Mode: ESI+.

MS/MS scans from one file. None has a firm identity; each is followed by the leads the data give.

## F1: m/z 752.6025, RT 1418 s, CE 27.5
strong (>30%): 57.0701 [C4H9+] 67.0543 [C5H7+] 71.0855 [C5H11+] 81.0698 [C6H9+] 83.0854 [C6H11+] 95.0854 [C7H11+] 97.1011 [C7H13+] 109.1011 [C8H13+] 451.3029 495.4037 [C30H55O5+]
Interpretation: Tentative composition C44H82NO8+.

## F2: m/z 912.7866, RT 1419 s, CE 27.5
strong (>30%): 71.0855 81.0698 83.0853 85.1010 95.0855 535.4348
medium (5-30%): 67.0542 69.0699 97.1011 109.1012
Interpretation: Low-mass fragments fit 109.1012 C8H13+, 97.1011 C7H13+, 95.0855 C7H11+, 85.1010 C6H13+, 83.0853 C6H11+, 81.0698 C6H9+, 71.0855 C5H11+, 69.0699 C5H9+, 67.0542 C5H7+. Formula: undetermined. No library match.

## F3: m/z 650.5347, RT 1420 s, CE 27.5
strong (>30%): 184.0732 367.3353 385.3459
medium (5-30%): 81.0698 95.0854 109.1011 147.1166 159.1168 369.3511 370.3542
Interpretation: Low-mass fragments fit 159.1168 C12H15+, 147.1166 C11H15+, 109.1011 C8H13+, 95.0854 C7H11+, 81.0698 C6H9+. Formula: undetermined. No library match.

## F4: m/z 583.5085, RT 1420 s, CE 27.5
strong (>30%): 147.1167 [C11H15+] 161.1324 [C12H17+] 369.3510 [C27H45+]
medium (5-30%): 81.0698 [C6H9+] 95.0854 [C7H11+] 109.1010 [C8H13+] 135.1167 [C10H15+] 149.1323 [C11H17+] 175.1481 [C13H19+] 370.3544
Interpretation: C39H67O3+; most likely C39H66O3 as [M+H]+. No structure assigned. Estimated probability 0.77.

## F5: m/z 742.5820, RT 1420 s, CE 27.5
strong (>30%): 81.0697 [C6H9+] 95.0854 [C7H11+] 109.1011 [C8H13+] 119.0854 [C9H11+] 133.1009 [C10H13+] 147.1165 [C11H15+] 355.3354 [C26H43+] 365.3188 [C27H41+] 399.3253 [C27H43O2+] 468.3773
Interpretation: Tentative composition C42H80NO9+. Estimated probability 0.53.

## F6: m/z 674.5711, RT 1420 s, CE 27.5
strong (>30%): 369.3510 [C27H45+]
medium (5-30%): 59.0606 81.0698 [C6H9+] 95.0854 [C7H11+] 109.1011 [C8H13+] 135.1167 [C10H15+] 147.1166 [C11H15+] 149.1324 [C11H17+] 161.1323 [C12H17+] 370.3545
Interpretation: Tentative composition C42H76NO5+. Estimated probability 0.53.

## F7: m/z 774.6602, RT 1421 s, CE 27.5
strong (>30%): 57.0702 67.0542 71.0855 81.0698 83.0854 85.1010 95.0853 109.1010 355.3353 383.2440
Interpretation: Low-mass fragments fit 109.1010 C8H13+, 95.0853 C7H11+, 85.1010 C6H13+, 83.0854 C6H11+, 81.0698 C6H9+, 71.0855 C5H11+, 67.0542 C5H7+, 57.0702 C4H9+. Formula: undetermined. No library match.

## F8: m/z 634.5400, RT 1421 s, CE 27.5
strong (>30%): 369.3510 [C27H45+]
medium (5-30%): 81.0698 [C6H9+] 95.0854 [C7H11+] 109.1012 [C8H13+] 135.1166 [C10H15+] 147.1167 [C11H15+] 149.1324 [C11H17+] 161.1324 [C12H17+] 175.1480 [C13H19+] 370.3549
Interpretation: Tentatively CCCOCCOCCOCCCCC(=O)OC1CCC2(C)C(=CCC3C2CCC2(C)C(C(C)CCCC(C)C)CCC32)C1 or a related isomer (C39H68O5, [M+NH4]+). Estimated probability 0.50.

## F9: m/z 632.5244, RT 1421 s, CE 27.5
strong (>30%): 67.0543 [C5H7+] 81.0698 [C6H9+] 95.0854 [C7H11+] 109.1011 [C8H13+] 369.3509 [C27H45+]
medium (5-30%): 57.0701 [C4H9+] 69.0699 [C5H9+] 135.1167 [C10H15+] 147.1169 [C11H15+] 161.1324 [C12H17+]
Interpretation: Tentatively CC(C)CCCC(C)C1CCC2C3CC=C4CC(OC(=O)CCC(=O)OC(C)CCOC(C)(C)C)CCC4(C)C3CCC12C or a related isomer (C39H66O5, [M+NH4]+). Estimated probability 0.50.

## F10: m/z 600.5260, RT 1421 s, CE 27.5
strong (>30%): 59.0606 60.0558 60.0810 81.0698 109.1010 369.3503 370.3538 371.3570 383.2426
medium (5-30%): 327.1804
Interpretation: Low-mass fragments fit 109.1010 C8H13+, 81.0698 C6H9+, 60.0810 C3H10N+, 59.0606 C2H7N2+. Formula: undetermined. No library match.

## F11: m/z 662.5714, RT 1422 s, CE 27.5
strong (>30%): 81.0698 [C6H9+] 95.0854 [C7H11+] 105.0697 [C8H9+] 107.0855 [C8H11+] 109.1010 [C8H13+] 119.0854 [C9H11+] 131.0854 [C10H11+] 145.1010 [C11H13+] 159.1168 [C12H15+] 399.3252
Interpretation: Tentative composition C41H76NO5+. Estimated probability 0.70.

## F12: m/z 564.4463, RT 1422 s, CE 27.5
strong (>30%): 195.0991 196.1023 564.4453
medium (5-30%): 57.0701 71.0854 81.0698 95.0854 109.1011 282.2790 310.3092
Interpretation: Low-mass fragments fit 109.1011 C8H13+, 95.0854 C7H11+, 81.0698 C6H9+, 71.0854 C5H11+, 57.0701 C4H9+. Formula: undetermined. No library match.

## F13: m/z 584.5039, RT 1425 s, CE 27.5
strong (>30%): 147.1163 [C11H15+] 161.1322 [C12H17+] 369.3507 [C27H45+] 370.3554
medium (5-30%): 81.0698 [C6H9+] 89.0598 95.0856 [C7H11+] 109.1010 [C8H13+] 135.1167 [C10H15+] 149.1323 [C11H17+]
Interpretation: Tentative composition C38H66NO3+. Estimated probability 0.59.
Structure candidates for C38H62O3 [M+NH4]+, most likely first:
0.10 CC(C)=CCCC(C)=CCOC(=O)OC1CCC2(C)C(=CCC3C2CCC2(C)C(C(C)CCCC(C)C)CCC32)C1
0.90 other

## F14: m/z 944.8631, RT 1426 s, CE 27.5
strong (>30%): 67.0543 [C5H7+] 69.0699 [C5H9+] 81.0698 [C6H9+] 83.0854 [C6H11+] 95.0854 [C7H11+] 97.1011 [C7H13+] 109.1011 [C8H13+] 617.5494 [C40H73O4+] 631.5646 [C41H75O4+] 645.5802 [C42H77O4+]
Interpretation: Tentative composition C60H114NO6+. Estimated probability 0.80.

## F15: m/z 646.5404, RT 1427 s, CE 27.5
strong (>30%): 369.3511 [C27H45+]
medium (5-30%): 81.0698 [C6H9+] 95.0854 [C7H11+] 109.1011 [C8H13+] 121.1010 135.1165 [C10H15+] 147.1167 [C11H15+] 161.1323 [C12H17+] 370.3547 399.3245 [C27H43O2+]
Interpretation: C40H72NO5+; most likely C40H68O5 as [M+NH4]+. No structure assigned. Estimated probability 0.81.
